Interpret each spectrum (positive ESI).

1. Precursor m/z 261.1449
major: 261.1449 [C11H21N2O5+ precursor],132.1013 [C6H14NO2+],86.0949
minor: 244.1154,215.1412,213.0552,198.1127 [C10H16NO3+],130.0502 [C5H8NO3+],84.0436 [C4H6NO+],84.0242
Annotation?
Tentatively gamma-Glutamylleucine, CC(C)CC(NC(=O)CCC(N)C(=O)O)C(=O)O or a related isomer (C11H20N2O5, [M+H]+). Class: Carboxylic acids and derivatives. Retention 1.0 min.
Candidates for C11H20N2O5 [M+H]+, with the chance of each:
  gamma-Glutamylleucine, CC(C)CC(NC(=O)CCC(N)C(=O)O)C(=O)O 0.32
  gamma-Glu-Ile, CCC(C)C(NC(=O)CCC(N)C(=O)O)C(=O)O 0.31
  2-[[(4S)-4-amino-4-carboxybutanoyl]amino]hexanoic acid, CCCCC(NC(=O)CCC(N)C(=O)O)C(=O)O 0.06
  not listed 0.31

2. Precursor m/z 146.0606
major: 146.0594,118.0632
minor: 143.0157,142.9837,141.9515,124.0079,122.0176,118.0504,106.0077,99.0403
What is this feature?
Best ion formula, uncertain: C9H8NO+. This scan alone may not settle the call. Retention 1.0 min.

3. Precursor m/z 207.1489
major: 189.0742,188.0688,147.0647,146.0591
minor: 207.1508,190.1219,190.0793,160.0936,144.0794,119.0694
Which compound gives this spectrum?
The ion is C12H19N2O+. This scan alone may not settle the call. Much of the strong signal is not assigned to this ion. Retention 1.0 min.

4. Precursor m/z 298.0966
major: 298.0975 [C11H16N5O3S+ precursor],136.0611 [C5H6N5+]
minor: 258.0040,247.9241,241.1471,178.0314 [C9H8NOS+],176.0402,140.0762,137.0630,120.0655 [C4H10NO3+]
Best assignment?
Best ion formula, uncertain: C11H16N5O3S+. Retention 1.0 min.
Candidates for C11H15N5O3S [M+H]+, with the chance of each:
  5'-methylthioadenosine, CSCC1OC(n2cnc3c(N)ncnc32)C(O)C1O 0.26
  CSC1C(O)C(CO)OC1n1cnc2c(N)ncnc21 0.05
  not listed 0.69

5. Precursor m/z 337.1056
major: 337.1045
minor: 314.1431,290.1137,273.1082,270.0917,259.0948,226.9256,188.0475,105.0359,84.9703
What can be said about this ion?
Best ion formula, uncertain: C18H18NaO5+. Another ion of the same compound would help confirm this. Retention 1.2 min.

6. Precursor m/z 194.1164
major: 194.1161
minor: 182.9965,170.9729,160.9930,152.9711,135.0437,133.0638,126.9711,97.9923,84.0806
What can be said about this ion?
Best ion formula, uncertain: C11H16NO2+. This scan alone may not settle the call. Retention 1.3 min.

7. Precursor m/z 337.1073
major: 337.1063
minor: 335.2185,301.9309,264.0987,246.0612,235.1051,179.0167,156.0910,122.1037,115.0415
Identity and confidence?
Best ion formula, uncertain: C18H18NaO5+. Another ion of the same compound would help confirm this. Retention 1.6 min.

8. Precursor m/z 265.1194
major: 130.0498 [C5H8NO3+]
minor: 232.0076,202.9139,151.9762,136.0757 [C8H10NO+],121.0663,84.9610,84.0429,82.9789,82.0516
Annotation?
[M+H]+ of C13H16N2O4; best candidate, uncertain: Phenylacetylglutamine, NC(=O)CCC(NC(=O)Cc1ccccc1)C(=O)O. Retention 1.7 min.
Candidates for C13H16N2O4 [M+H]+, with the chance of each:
  Phenylacetylglutamine, NC(=O)CCC(NC(=O)Cc1ccccc1)C(=O)O 0.58
  not listed 0.42

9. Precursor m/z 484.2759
major: 213.1247 [C10H17N2O3+],171.1108
minor: 484.2747 [C22H38N5O7+ precursor],450.9236,397.6831,369.1979,311.1786,223.0942 [C7H15N2O6+],199.0496 [C11H7N2O2+],141.1054
Best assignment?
Ion C22H38N5O7+, likely [M+H]+ of C22H37N5O7; structure open. This scan alone may not settle the call. Retention 1.8 min.

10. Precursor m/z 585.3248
major: 585.3279,415.2144,314.1697,217.1204 [C10H13N6+]
minor: 565.0839,466.6868,411.0518,315.1641,171.9408,85.0324
Identity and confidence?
Ion C26H45N6O9+, likely [M+H]+ of C26H44N6O9; structure open. Class: Polypeptides. This scan alone may not settle the call. Retention 1.8 min.
Candidates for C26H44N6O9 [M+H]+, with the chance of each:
  CC(N)C(=O)NC(C(=O)NC(C(=O)N1CCCC1C(=O)N1CCCC1C(=O)NC(C(=O)O)C(C)O)C(C)O)C(C)C (in silico) 0.14
  not listed 0.86

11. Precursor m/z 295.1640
major: 295.1659 [C15H23N2O4+ precursor],136.0747 [C8H10NO+]
minor: 260.1674,217.1378,171.1107,137.0799,121.0626,120.9804,100.9687,92.8653
Which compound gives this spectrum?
Ion C15H23N2O4+, likely [M+H]+ of C15H22N2O4; structure open. Class: Carboxylic acids and derivatives. Retention 1.9 min.

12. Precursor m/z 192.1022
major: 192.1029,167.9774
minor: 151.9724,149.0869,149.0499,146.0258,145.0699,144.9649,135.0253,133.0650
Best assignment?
Best ion formula, uncertain: C11H14NO2+. This scan alone may not settle the call. Retention 2.0 min.

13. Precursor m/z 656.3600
major: 656.3600 [C29H50N7O10+ precursor],386.2225 [C13H32N5O8+],385.2070,204.0895
minor: 586.2535,469.1234,288.1558,199.1035 [C4H15N4O5+],187.1082 [C8H15N2O3+],168.0688
Identity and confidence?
Ion C29H50N7O10+, likely [M+H]+ of C29H49N7O10; structure open. This scan alone may not settle the call. Retention 2.0 min.
Candidates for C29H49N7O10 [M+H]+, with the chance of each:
  CC(N)C(=O)NC(C(=O)NC(C(=O)N1CCCC1C(=O)N1CCCC1C(=O)NC(C(=O)NC(C)C(=O)O)C(C)O)C(C)O)C(C)C (in silico) 0.11
  not listed 0.89

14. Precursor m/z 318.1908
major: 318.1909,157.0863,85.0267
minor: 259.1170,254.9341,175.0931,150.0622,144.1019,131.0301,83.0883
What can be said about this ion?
Ion C15H28NO6+, likely [M+H]+ of C15H27NO6; structure open. Retention 2.1 min.

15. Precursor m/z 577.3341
major: 577.3336 [C28H45N6O7+ precursor],365.2184 [C18H29N4O4+],266.1515,213.1235 [C10H17N2O3+],169.0964 [C8H13N2O2+],141.1028 [C7H13N2O+]
minor: 434.2906,337.2227,217.1202,204.0840
Which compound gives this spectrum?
Best ion formula, uncertain: C28H45N6O7+. Retention 2.1 min.
Candidates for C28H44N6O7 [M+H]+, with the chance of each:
  CC(NC(=O)C1CCCN1)C(=O)NC(C(=O)N1CCCC1C(=O)N1CCCC1C(=O)N1CCCC1C(=O)O)C(C)C 0.08
  CC1NC(=O)C2CCCN2C(=O)C(C(C)C)NC(=O)C2CCCN2C(=O)C(C(C)C)NC(=O)C2CC(O)CN2C1=O (in silico) 0.04
  not listed 0.88

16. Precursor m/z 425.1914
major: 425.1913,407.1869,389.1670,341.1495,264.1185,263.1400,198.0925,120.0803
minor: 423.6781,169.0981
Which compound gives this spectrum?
Best ion formula, uncertain: C21H25N6O4+. This scan alone may not settle the call. Retention 2.2 min.

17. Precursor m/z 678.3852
major: 678.3798 [C32H52N7O9+ precursor],315.1739,314.1702,266.1508 [C13H20N3O3+],195.1174 [C15H15+],169.0969 [C8H13N2O2+]
minor: 365.2180,217.1162,170.0985,141.1024 [C7H13N2O+]
Identity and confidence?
Ion C32H52N7O9+, likely [M+H]+ of C32H51N7O9; structure open. This scan alone may not settle the call. Retention 2.2 min.
Candidates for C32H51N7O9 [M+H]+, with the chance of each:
  CC(N)C(=O)N1CCCC1C(=O)N1CCCC1C(=O)NC(C(=O)N1CCCC1C(=O)N1CCCC1C(=O)NC(C(=O)O)C(C)O)C(C)C (in silico) 0.16
  not listed 0.84

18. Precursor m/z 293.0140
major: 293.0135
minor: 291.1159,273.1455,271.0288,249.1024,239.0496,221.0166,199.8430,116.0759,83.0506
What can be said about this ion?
Best ion formula, uncertain: C9H10N4NaO2S2+. This scan alone may not settle the call. Retention 2.2 min.

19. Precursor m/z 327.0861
major: 327.0883 [C11H15N6O4S+ precursor],208.0295 [C7H6N5OS+],182.0505 [C6H8N5S+],134.0484
minor: 325.1393,292.0049,281.1160,191.0782 [C5H11N4O4+],183.0380,142.8758
What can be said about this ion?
Best ion formula, uncertain: C11H15N6O4S+. Retention 2.3 min.
Candidates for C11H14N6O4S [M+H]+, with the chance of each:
  CSc1nc(NC(=O)NC(C(=O)O)C(C)O)c2[nH]cnc2n1 0.43
  not listed 0.57

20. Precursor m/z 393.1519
major: 393.1488 [C16H21N6O6+ precursor],300.1103 [C14H14N5O3+],240.0909,216.0897
minor: 373.9662,361.1243 [C15H17N6O5+],360.0179,343.1153 [C15H15N6O4+],272.1180,241.0891
Annotation?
Best ion formula, uncertain: C16H21N6O6+. This scan alone may not settle the call. Retention 2.3 min.
Candidates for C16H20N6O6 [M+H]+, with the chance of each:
  COC(=O)NC(C(=O)OC)C(O)Cc1c(C)nc2n(C)c3nc[nH]c3c(=O)n12 0.25
  not listed 0.75

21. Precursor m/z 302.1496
major: 285.1272,159.0913 [C10H11N2+],132.0800 [C9H10N+]
minor: 286.1270,285.0861,170.0632,160.0975,142.1238 [C8H16NO+],130.0709,114.0556 [C5H8NO2+]
What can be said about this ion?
[M+H]+ of C16H19N3O3; probably trp-pro, NC(Cc1c[nH]c2ccccc12)C(=O)N1CCCC1C(=O)O or a near isomer. Class: Carboxylic acids and derivatives. This scan alone may not settle the call. Retention 2.3 min.
Candidates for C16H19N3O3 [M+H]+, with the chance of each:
  trp-pro, NC(Cc1c[nH]c2ccccc12)C(=O)N1CCCC1C(=O)O 0.80
  not listed 0.20

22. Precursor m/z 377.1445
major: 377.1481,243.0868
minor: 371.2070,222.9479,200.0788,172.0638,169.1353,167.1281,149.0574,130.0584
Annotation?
[M+H]+ of C17H20N4O6; best candidate, uncertain: Riboflavin, Cc1cc2nc3c(=O)[nH]c(=O)nc-3n(CC(O)C(O)C(O)CO)c2cc1C. Retention 2.3 min.

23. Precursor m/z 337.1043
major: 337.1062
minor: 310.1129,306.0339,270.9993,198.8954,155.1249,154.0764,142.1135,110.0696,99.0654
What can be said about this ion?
The ion is C18H18NaO5+. Another ion of the same compound would help confirm this. Retention 2.3 min.

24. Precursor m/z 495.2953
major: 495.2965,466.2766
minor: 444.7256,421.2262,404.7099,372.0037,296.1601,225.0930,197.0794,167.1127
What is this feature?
The ion is C28H39N4O4+. This scan alone may not settle the call. Retention 2.3 min.

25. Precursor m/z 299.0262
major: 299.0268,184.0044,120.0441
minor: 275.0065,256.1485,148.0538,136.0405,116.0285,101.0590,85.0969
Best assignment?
Best ion formula, uncertain: C10H11N4O3S2+. Retention 2.5 min.

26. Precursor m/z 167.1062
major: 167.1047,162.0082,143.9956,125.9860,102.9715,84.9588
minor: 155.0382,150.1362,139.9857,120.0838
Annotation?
Best ion formula, uncertain: C10H15O2+. Much of the strong signal is not assigned to this ion. Retention 2.5 min.

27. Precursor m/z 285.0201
major: 285.0191 [C10H10ClN4O2S+ precursor],157.0157,156.0115 [C6H6NO2S+ (piece *S(=O)(=O)c1ccc(N)cc1)],108.0451 [C6H6NO+],92.0483 [C6H6N+ (piece *c1ccc(N)cc1)]
minor: 280.0367,234.0408,216.0328,158.0017,130.0189
Which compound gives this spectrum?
[M+H]+ of C10H9ClN4O2S, probably Sulfachloropyridazine, Nc1ccc(S(=O)(=O)Nc2ccc(Cl)nn2)cc1. Class: Benzene and substituted derivatives. Retention 2.5 min.
Candidates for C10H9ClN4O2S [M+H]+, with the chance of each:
  Sulfachloropyridazine, Nc1ccc(S(=O)(=O)Nc2ccc(Cl)nn2)cc1 0.84
  Sulfaclozine, Nc1ccc(S(=O)(=O)Nc2cncc(Cl)n2)cc1 0.04
  not listed 0.12

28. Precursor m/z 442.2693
major: 442.2677 [C25H36N3O4+ precursor],206.1174 [C12H16NO2+]
minor: 440.1582,425.2436 [C25H33N2O4+],384.1553,365.9983,313.7414,277.1936 [C21H25+],207.1201,86.0958 [C5H12N+]
What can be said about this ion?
Best ion formula, uncertain: C25H36N3O4+. This scan alone may not settle the call. Retention 2.6 min.

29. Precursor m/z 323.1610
major: 182.0819 [C9H12NO3+],164.0668
minor: 311.1462,265.0958,244.1542,237.1397,185.0800 [C9H13O4+],183.0757 [C8H11N2O3+],136.0761 [C8H10NO+],124.0762 [C7H10NO+]
Which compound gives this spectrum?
Ion C16H23N2O5+, likely [M+H]+ of C16H22N2O5; structure open. Retention 2.6 min.

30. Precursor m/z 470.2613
major: 470.2639 [C21H36N5O7+ precursor],339.1651 [C15H23N4O5+],260.1619,243.1353 [C11H19N2O4+],183.1105,101.0711 [C4H9N2O+]
minor: 424.2509,242.1510 [C11H20N3O3+],211.1106,197.1290 [C10H17N2O2+]
What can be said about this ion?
Best ion formula, uncertain: C21H36N5O7+. Retention 2.8 min.

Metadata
Organism: Homo sapiens
Mass spectrometer: impact
Study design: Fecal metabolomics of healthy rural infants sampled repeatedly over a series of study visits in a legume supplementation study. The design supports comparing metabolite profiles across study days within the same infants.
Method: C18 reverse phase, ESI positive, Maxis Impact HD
Extract: ethanol-water (9:1)
Time: day 2
Clinical group: healthy
Material: feces
Dataset: Malawi Legume Study
Tags: Stool, metabolomics
Repository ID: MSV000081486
